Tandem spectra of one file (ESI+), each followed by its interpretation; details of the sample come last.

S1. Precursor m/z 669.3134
84.0809 / 15.7 <C5H10N+>
98.0964 / 78.5 <C6H12N+>
100.0756 / 27.8 <C5H10NO+>
110.0962 / 7.9 <C7H12N+>
112.1120 / 18.3 <C7H14N+>
129.1385 / 14.3 <C7H17N2+>
143.1177 / 1.9
155.1178 / 25.8 <C8H15N2O+>
169.1335 / 8.1 <C9H17N2O+>
171.1492 / 9.3 <C9H19N2O+>
200.1754 / 3.5 <C10H22N3O+>
214.1913 / 34.0 <C11H24N3O+>
225.0891 / 1.6
229.2016 / 7.0 <C11H25N4O+>
251.0690 / 13.2 <C14H9N3O2+•>
253.0856 / 1.6
265.0859 / 15.2 <C17H13O3+>
322.1456 / 1.9
393.2088 / 1.8
419.1948 / 1.6
493.2786 / 14.5
626.2701 / 3.1 <C32H40N3O10+>
648.6284 / 1.7
669.3127 / 100.0 <C34H45N4O10+ precursor>
Result: Ion C34H45N4O10+, likely [M+H]+ of C34H44N4O10; structure open. Confidence 0.75. tR 0.6 min.

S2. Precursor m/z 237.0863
76.9665 / 1.1
107.0493 / 2.7 <C7H7O+>
120.0809 / 14.0 <C8H10N+>
126.0551 / 1.7 <C6H8NO2+>
133.0286 / 1.1 <C8H5O2+>
136.0394 / 2.8 <C7H6NO2+>
138.0551 / 1.6 <C7H8NO2+>
139.0507 / 8.0 <C6H7N2O2+>
139.1459 / 1.3
149.0599 / 1.4 <C9H9O2+>
156.0653 / 1.5 <C7H10NO3+>
165.0207 / 1.5
166.0502 / 16.4 <C8H8NO3+>
180.0654 / 2.2 <C9H10NO3+>
181.0973 / 1.2 <C9H13N2O2+>
188.0587 / 1.5
192.1015 / 2.0
209.0925 / 11.3 <C10H13N2O3+>
213.9224 / 4.7
214.0384 / 1.5
220.1333 / 13.3
237.0869 / 100.0 <C11H13N2O4+ precursor>
Result: Ion formula C11H13N2O4+; adduct and structure open. A better scan would help confirm this. Confidence 0.95. tR 0.7 min.

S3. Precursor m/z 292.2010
112.1120 / 8.2 <C7H14N+>
129.1388 / 5.4 <C7H17N2+>
146.1651 / 3.4 <C7H20N3+>
147.0440 / 62.5 <C9H7O2+>
188.0375 / 3.4
203.8820 / 1.5
204.1024 / 11.9 <C12H14NO2+>
218.1181 / 20.6 <C13H16NO2+>
235.1457 / 1.6
260.9515 / 1.6
274.1860 / 1.4
275.1747 / 17.7 <C16H23N2O2+>
292.2012 / 100.0 <C16H26N3O2+ precursor>
Result: Tentatively p-Coumaroyl spermidine, NCCCNCCCCNC(=O)C=Cc1ccc(O)cc1 (C16H25N3O2, [M+H]+). Confidence 0.69. tR 0.7 min.
Candidates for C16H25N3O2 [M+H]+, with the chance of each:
- p-Coumaroyl spermidine, NCCCNCCCCNC(=O)C=Cc1ccc(O)cc1: 0.69
- other: 0.31

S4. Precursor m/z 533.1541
76.0394 / 4.8 <C2H6NO2+>
84.0446 / 5.1 <C4H6NO+>
129.0658 / 4.3 <C5H9N2O2+>
130.0499 / 22.1 <C5H8NO3+>
131.0448 / 8.4 <C4H7N2O3+>
149.0377 / 9.6
166.0503 / 10.0 <C8H8NO3+>
177.0328 / 100.0
194.0454 / 4.8 <C9H8NO4+>
196.0425 / 75.0 <C9H10NO2S+>
198.0223 / 36.4 <C8H8NO3S+>
199.0712 / 9.9 <C8H11N2O4+>
210.0221 / 40.1 <C9H8NO3S+>
224.0383 / 4.2 <C10H10NO3S+>
231.0433 / 14.8
234.0213 / 10.1
251.0481 / 33.4
252.0324 / 9.7 <C11H10NO4S+>
262.0165 / 4.2
288.0654 / 17.8
299.0698 / 14.9 <C12H15N2O5S+>
306.0750 / 10.1
309.0528 / 4.4 <C13H13N2O5S+>
337.0485 / 14.2 <C14H13N2O6S+>
354.0755 / 11.2 <C14H16N3O6S+>
372.0848 / 10.3 <C14H18N3O7S+>
408.0843 / 4.2 <C17H18N3O7S+>
426.0961 / 13.9 <C17H20N3O8S+>
Result: Ion C20H29N4O11S+, likely [M+H]+ of C20H28N4O11S; structure open. Class: Carboxylic acids and derivatives. Confidence 0.81. tR 0.7 min.

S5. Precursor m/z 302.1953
81.0699 / 6.3 <C6H9+>
84.0807 / 4.1 <C5H10N+>
102.0913 / 100.0 <C5H12NO+>
123.1168 / 27.4 <C9H15+>
128.1066 / 4.4 <C7H14NO+>
302.1953 / 73.8 <C15H28NO5+ precursor>
Result: Tentatively CC1(C)CC(OC(=O)CCC(=O)O)CC(C)(C)N1CCO (C15H27NO5, [M+H]+). Confidence 0.66. tR 0.7 min.
Candidates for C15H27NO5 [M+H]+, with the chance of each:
- CC1(C)CC(OC(=O)CCC(=O)O)CC(C)(C)N1CCO: 0.66
- CC1(C)CC(O)CC(C)(C)N1CCOC(=O)CCC(=O)O: 0.05
- CCON1C(C)(C)CC(OC(=O)CCC(=O)O)CC1(C)C: 0.04
- CC(O)N1C(C)(C)CC(OC(=O)CCC(=O)O)CC1(C)C: 0.03
- other: 0.22

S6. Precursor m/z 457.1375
76.0217 / 8.8 <C2H6NS+>
122.0597 / 8.3 <C7H8NO+>
127.9272 / 2.1
130.0497 / 7.7 <C5H8NO3+>
144.0110 / 2.1
150.0550 / 7.0 <C8H8NO2+>
162.0223 / 11.2 <C5H8NO3S+>
164.0163 / 100.0 <C8H6NOS+>
177.0328 / 15.8
179.0482 / 14.4
190.0316 / 11.9
207.0584 / 8.7 <C10H11N2OS+>
293.0578 / 3.7
308.0903 / 6.9 <C10H18N3O6S+>
Result: Best ion formula, uncertain: C18H25N4O8S+. Confidence 0.68. tR 0.7 min.
Candidates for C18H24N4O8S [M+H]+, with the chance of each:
- NC(CCC(=O)NC(CSC(Cc1ccc(O)cc1)=NO)C(=O)NCC(=O)O)C(=O)O: 0.05
- NC(CCC(=O)NC(CSC(O)CC(=O)c1cccnc1)C(=O)NCC(=O)O)C(=O)O (in silico): 0.05
- other: 0.90

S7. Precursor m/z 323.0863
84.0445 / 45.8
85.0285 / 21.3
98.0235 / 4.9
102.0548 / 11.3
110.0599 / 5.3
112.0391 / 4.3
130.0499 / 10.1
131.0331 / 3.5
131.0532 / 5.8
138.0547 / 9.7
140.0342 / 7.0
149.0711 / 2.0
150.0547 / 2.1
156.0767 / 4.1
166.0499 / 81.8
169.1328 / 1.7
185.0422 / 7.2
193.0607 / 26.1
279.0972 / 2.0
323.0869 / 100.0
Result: Fragments with one fitting formula: 156.0767 C6H10N3O2+, 140.0342 C6H6NO3+, 130.0499 C5H8NO3+, 112.0391 C5H6NO2+, 102.0548 C4H8NO2+, 98.0235 C4H4NO2+, 85.0285 C4H5O2+, 84.0445 C4H6NO+. Tentative formulas, best first: C14H15N2O7+ (84% of fragment height). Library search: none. tR 0.7 min.

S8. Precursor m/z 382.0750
95.0103 / 2.3
147.0295 / 5.5 <C5H7O5+>
157.0469 / 2.3
169.0478 / 4.8 <C6H10NaO4+>
185.0421 / 100.0 <C6H10NaO5+>
203.0526 / 23.9 <C6H12NaO6+>
231.0473 / 32.3 <C7H12NaO7+>
365.0727 / 6.2
382.0746 / 29.9 <C14H17NNaO10+ precursor>
Result: Ion C14H17NNaO10+, likely [M+Na]+ of C14H17NO10; structure open. Another ion of the same compound would help confirm this. Confidence 0.85. tR 0.7 min.

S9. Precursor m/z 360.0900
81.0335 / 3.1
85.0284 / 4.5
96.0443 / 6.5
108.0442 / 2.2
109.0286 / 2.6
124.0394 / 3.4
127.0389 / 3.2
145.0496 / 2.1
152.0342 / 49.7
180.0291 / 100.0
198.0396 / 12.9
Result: Tentative formulas, best first: C18H18NO5S+ (100% of fragment height); C12H17F3NO8+ (100% of fragment height). If right, neutral C18H17NO5S, [M+H]+. Assuming C18H18NO5S+: peaks explained: 198.0396 C8H8NO5+, 180.0291 C8H6NO4+, 152.0342 C7H6NO3+, 96.0443 C5H6NO+, 85.0284 C4H5O2+. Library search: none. tR 0.7 min.

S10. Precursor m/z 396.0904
84.9505 / 4.2
86.0963 / 31.0 <C5H12N+>
160.0377 / 5.8 <C7H7NNaO2+>
167.0436 / 5.1
203.0526 / 8.2 <C6H12NaO6+>
231.0472 / 73.6 <C7H12NaO7+>
396.0893 / 100.0 <C15H19NNaO10+ precursor>
Result: [M+Na]+ of C15H19NO10; probably DIMBOA + O-Hex, COc1ccc2c(c1)OC(OC1OC(CO)C(O)C(O)C1O)C(=O)N2O or a near isomer. A better scan would help confirm this. Confidence 0.78. tR 0.8 min.
Candidates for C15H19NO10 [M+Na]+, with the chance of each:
- DIMBOA + O-Hex, COc1ccc2c(c1)OC(OC1OC(CO)C(O)C(O)C1O)C(=O)N2O: 0.78
- other: 0.22

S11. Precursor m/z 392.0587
92.8740 / 1.7
108.0904 / 1.8
138.0553 / 2.6 <C7H8NO2+>
149.0231 / 14.3 <C8H5O3+>
150.0266 / 3.7
160.0372 / 1.9
162.0212 / 1.7
166.0496 / 7.1 <C8H8NO3+>
167.0534 / 11.9
218.0426 / 29.1 <C9H9NNaO4+>
227.0161 / 50.5 <C7H8NaO7+>
261.7180 / 1.9
269.0617 / 2.0
392.0587 / 100.0 <C15H15NNaO10+ precursor>
Result: Best ion formula, uncertain: C15H15NNaO10+. Confidence 0.68. tR 0.8 min.

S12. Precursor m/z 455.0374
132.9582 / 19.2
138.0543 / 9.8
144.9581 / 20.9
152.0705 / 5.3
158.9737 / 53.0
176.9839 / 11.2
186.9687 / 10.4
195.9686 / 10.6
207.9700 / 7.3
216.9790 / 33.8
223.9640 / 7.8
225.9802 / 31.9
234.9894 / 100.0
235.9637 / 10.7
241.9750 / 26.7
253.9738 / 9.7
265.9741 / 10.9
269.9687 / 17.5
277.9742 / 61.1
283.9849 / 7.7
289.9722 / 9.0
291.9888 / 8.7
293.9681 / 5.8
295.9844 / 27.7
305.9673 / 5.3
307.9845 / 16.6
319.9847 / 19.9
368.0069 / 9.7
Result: Reads as inorganic or metal-containing ion. Confidence 0.80. tR 0.8 min.

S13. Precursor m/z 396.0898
121.0596 / 2.0
160.0369 / 8.8 <C7H7NNaO2+>
161.0210 / 8.2 <C7H6NaO3+>
185.0421 / 14.3 <C6H10NaO5+>
203.0525 / 10.0 <C6H12NaO6+>
216.0269 / 3.4 <C9H7NNaO4+>
231.0476 / 58.4 <C7H12NaO7+>
234.0390 / 2.0
234.9894 / 8.3
289.7966 / 2.4
396.0902 / 100.0 <C15H19NNaO10+ precursor>
Result: [M+Na]+ of C15H19NO10; probably DIMBOA + O-Hex, COc1ccc2c(c1)OC(OC1OC(CO)C(O)C(O)C1O)C(=O)N2O or a near isomer. Confidence 0.85. tR 0.9 min.
Candidates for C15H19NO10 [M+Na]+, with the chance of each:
- DIMBOA + O-Hex, COc1ccc2c(c1)OC(OC1OC(CO)C(O)C(O)C1O)C(=O)N2O: 0.85
- other: 0.15

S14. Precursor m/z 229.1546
86.0965 / 48.6 <C5H12N+>
116.0706 / 100.0 <C5H10NO2+>
229.1547 / 14.1 <C11H21N2O3+ precursor>
Result: Tentatively H-Ile-Pro-OH, CCC(C)C(N)C(=O)N1CCCC1C(=O)O or a related isomer (C11H20N2O3, [M+H]+). Class: Carboxylic acids and derivatives. Confidence 0.67. tR 0.9 min.
Candidates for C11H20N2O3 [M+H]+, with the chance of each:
- H-Ile-Pro-OH, CCC(C)C(N)C(=O)N1CCCC1C(=O)O: 0.47
- Leucylproline, CC(C)CC(N)C(=O)N1CCCC1C(=O)O: 0.16
- other: 0.37

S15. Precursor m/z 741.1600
140.0056 / 5.9
185.0423 / 70.0 <C6H10NaO5+>
203.0525 / 20.9 <C6H12NaO6+>
216.0743 / 6.4
231.0471 / 41.9 <C7H12NaO7+>
382.0751 / 100.0
Result: Ion C28H34N2NaO20+, likely [2M+Na]+ of C14H17NO10; structure open. Another ion of the same compound would help confirm this. Confidence 0.84. tR 0.9 min.

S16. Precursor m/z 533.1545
84.0444 / 7.1 <C4H6NO+>
130.0499 / 24.5 <C5H8NO3+>
131.0450 / 9.5 <C4H7N2O3+>
138.0550 / 7.3 <C7H8NO2+>
149.0379 / 6.3
162.0221 / 6.3 <C5H8NO3S+>
166.0499 / 12.0 <C8H8NO3+>
170.0271 / 9.3 <C7H8NO2S+>
177.0328 / 100.0
179.0487 / 10.2
196.0427 / 95.2 <C9H10NO2S+>
198.0219 / 35.0 <C8H8NO3S+>
210.0219 / 40.7 <C9H8NO3S+>
231.0434 / 10.8
233.0591 / 7.7
234.0219 / 8.0 <C11H8NO3S+>
251.0483 / 35.1
252.0322 / 10.4
262.0169 / 6.4 <C12H8NO4S+>
288.0646 / 12.6
299.0689 / 26.8 <C12H15N2O5S+>
306.0746 / 14.8 <C10H16N3O6S+>
309.0536 / 8.8 <C13H13N2O5S+>
337.0482 / 13.7 <C14H13N2O6S+>
354.0755 / 13.9 <C14H16N3O6S+>
372.0859 / 7.4 <C14H18N3O7S+>
408.0859 / 7.1 <C17H18N3O7S+>
426.0967 / 12.9 <C17H20N3O8S+>
Result: Ion C20H29N4O11S+, likely [M+H]+ of C20H28N4O11S; structure open. Class: Carboxylic acids and derivatives. Confidence 0.81. tR 0.9 min.

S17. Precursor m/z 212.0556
95.0365 / 2.2
95.0492 / 7.7 <C6H7O+>
110.0600 / 55.1 <C6H8NO+>
122.0601 / 10.2 <C7H8NO+>
123.0436 / 6.8 <C7H7O2+>
138.0549 / 100.0 <C7H8NO2+>
139.0389 / 7.5 <C7H7O3+>
166.0499 / 96.6 <C8H8NO3+>
Result: [M+H]+ of C9H9NO5, probably DIMBOA, COc1ccc2c(c1)OC(O)C(=O)N2O. Class: Benzoxazines. Confidence 0.78. tR 0.9 min.
Candidates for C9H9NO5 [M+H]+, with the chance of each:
- DIMBOA, COc1ccc2c(c1)OC(O)C(=O)N2O: 0.78
- other: 0.22

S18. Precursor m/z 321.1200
81.0337 / 37.7 <C5H5O+>
82.0651 / 3.8
84.0809 / 4.1
85.0285 / 34.3 <C4H5O2+>
85.0843 / 3.1
87.0078 / 13.8 <C3H3O3+>
97.0284 / 30.9 <C5H5O2+>
99.0441 / 26.8 <C5H7O2+>
101.0597 / 50.5 <C5H9O2+>
105.0183 / 4.1 <C3H5O4+>
109.0284 / 49.8 <C6H5O2+>
111.0433 / 3.0
127.0389 / 100.0 <C6H7O3+>
145.0501 / 2.6
155.0700 / 2.7
181.0860 / 5.4 <C10H13O3+>
183.1322 / 8.8
199.0949 / 3.4
213.0394 / 3.7
231.0498 / 12.9 <C9H11O7+>
285.0955 / 3.2
Result: Ion C13H21O9+, likely [M+H]+ of C13H20O9; structure open. Confidence 0.81. tR 0.9 min.

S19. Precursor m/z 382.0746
124.0744 / 6.1
185.0422 / 100.0 <C6H10NaO5+>
203.0523 / 20.7 <C6H12NaO6+>
231.0473 / 37.9 <C7H12NaO7+>
300.9402 / 6.2
382.0755 / 71.0 <C14H17NNaO10+ precursor>
Result: Ion C14H17NNaO10+, likely [M+Na]+ of C14H17NO10; structure open. Another ion of the same compound would help confirm this. Confidence 0.80. tR 0.9 min.

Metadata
Source: Zea mays
Acquired on: Q-Exactive
Study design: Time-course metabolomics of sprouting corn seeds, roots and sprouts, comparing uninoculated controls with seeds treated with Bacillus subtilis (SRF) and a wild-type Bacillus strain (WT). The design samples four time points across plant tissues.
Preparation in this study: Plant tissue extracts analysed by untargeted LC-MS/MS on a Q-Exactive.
This injection: treatment: uninoculated control; time: time point T3; material: sprout
Title: Corn Time Laps II
Accession: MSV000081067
